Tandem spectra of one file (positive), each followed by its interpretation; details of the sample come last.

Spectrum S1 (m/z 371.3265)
high, > 33 %: 268.262 [C17H34NO+ loss of C4H9NO2] | mid, 8–33 %: 269.268, 371.326 [C21H43N2O3+ precursor]
Result: Best ion formula, uncertain: C21H43N2O3+. Confidence 0.77. Observed at 5.3 min.

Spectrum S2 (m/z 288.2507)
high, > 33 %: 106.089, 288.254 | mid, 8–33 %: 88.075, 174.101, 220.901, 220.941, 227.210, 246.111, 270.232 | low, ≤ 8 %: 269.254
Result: The ion is C16H34NO3+. This scan alone may not settle the call. Some main peaks are unassigned, so the spectrum may be mixed. Observed at 5.3 min.

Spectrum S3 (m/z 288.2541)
high, > 33 %: 106.087 [C4H12NO2+ loss of C12H22O], 288.252 [C16H34NO3+ precursor] | mid, 8–33 %: 218.053, 227.196 | low, ≤ 8 %: 95.086 [C7H11+ loss of C9H23NO3], 107.052, 228.205, 260.044, 269.258, 271.250
Result: Tentatively Lauryl diethanolamide, CCCCCCCCCCCC(=O)N(CCO)CCO or a related isomer (C16H33NO3, [M+H]+). Confidence 0.60. Observed at 5.3 min.
Possible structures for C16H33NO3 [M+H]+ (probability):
Lauryl diethanolamide, CCCCCCCCCCCC(=O)N(CCO)CCO, p=0.39
other, p=0.61

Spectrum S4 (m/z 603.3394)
high, > 33 %: 227.128 [C12H19O4+], 415.233 [C21H35O8+ loss of C9H16O4], 567.320 | mid, 8–33 %: 189.113 [C9H17O4+], 397.223 [C21H33O7+], 398.229 [C21H34O7+•], 416.234, 568.336, 585.328 [C30H49O11+ loss of H2O], 586.331 [C30H50O11+•]
Result: Best ion formula, uncertain: C30H51O12+. Observed at 5.3 min.

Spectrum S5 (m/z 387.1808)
high, > 33 %: 119.048 [C8H7O+], 267.121 [C14H19O5+ loss of C8H8O] | mid, 8–33 %: 105.071 [C8H9+], 120.056 [C8H8O+•] | low, ≤ 8 %: 116.075, 121.104, 137.065, 191.022, 268.123, 280.167
Result: Best ion formula, uncertain: C22H27O6+. This scan alone may not settle the call. Confidence 0.71. Observed at 5.3 min.
Possible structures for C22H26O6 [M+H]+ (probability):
Cc1ccc(C2OCC(C(O)C(O)C3COC(c4ccc(C)cc4)O3)O2)cc1, p=0.07
O=C(Cc1ccccc1)c1ccc2c(c1)OCCOCCOCCOCCO2, p=0.03
other, p=0.90

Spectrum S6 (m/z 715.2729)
high, > 33 %: 177.054 [C10H9O3+ feruloyl acylium] | mid, 8–33 %: 178.058, 327.158 [C20H23O4+] | low, ≤ 8 %: 137.059 [C8H9O2+ (*Cc1ccc(O)c(OC)c1)], 189.090, 203.106, 247.058, 328.160, 353.101 [C20H17O6+], 521.216 [C30H33O8+ loss of C10H10O4]
Result: [M+H]+ of C40H42O12, probably COc1cc(C=CC(=O)OCC(Cc2ccc(O)c(OC)c2)C(COC(=O)C=Cc2ccc(O)c(OC)c2)Cc2ccc(O)c(OC)c2)ccc1O. Likely class: Dibenzylbutane lignans. Confidence 0.73. Observed at 5.3 min.
Possible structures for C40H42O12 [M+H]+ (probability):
COc1cc(C=CC(=O)OCC(Cc2ccc(O)c(OC)c2)C(COC(=O)C=Cc2ccc(O)c(OC)c2)Cc2ccc(O)c(OC)c2)ccc1O, p=0.73
COc1ccc(C=CC(=O)OCC(Cc2ccc(O)c(OC)c2)C(COC(=O)C=Cc2ccc(O)c(OC)c2)Cc2ccc(O)c(OC)c2)cc1O, p=0.04
other, p=0.23

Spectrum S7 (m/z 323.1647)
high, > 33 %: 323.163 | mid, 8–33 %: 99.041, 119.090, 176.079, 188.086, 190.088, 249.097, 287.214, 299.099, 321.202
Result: Best ion formula, uncertain: C21H23O3+. This scan alone may not settle the call. Observed at 5.3 min.

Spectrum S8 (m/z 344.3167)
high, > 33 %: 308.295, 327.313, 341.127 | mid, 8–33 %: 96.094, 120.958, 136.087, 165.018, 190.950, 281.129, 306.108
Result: Best ion formula, uncertain: C20H42NO3+. Some main peaks are unassigned, so the spectrum may be mixed. Observed at 5.4 min.

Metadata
Species: Homo sapiens
Acquired on: maXis
Preparation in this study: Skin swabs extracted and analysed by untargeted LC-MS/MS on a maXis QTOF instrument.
Material: skin swab
Clinical group: healthy
Title: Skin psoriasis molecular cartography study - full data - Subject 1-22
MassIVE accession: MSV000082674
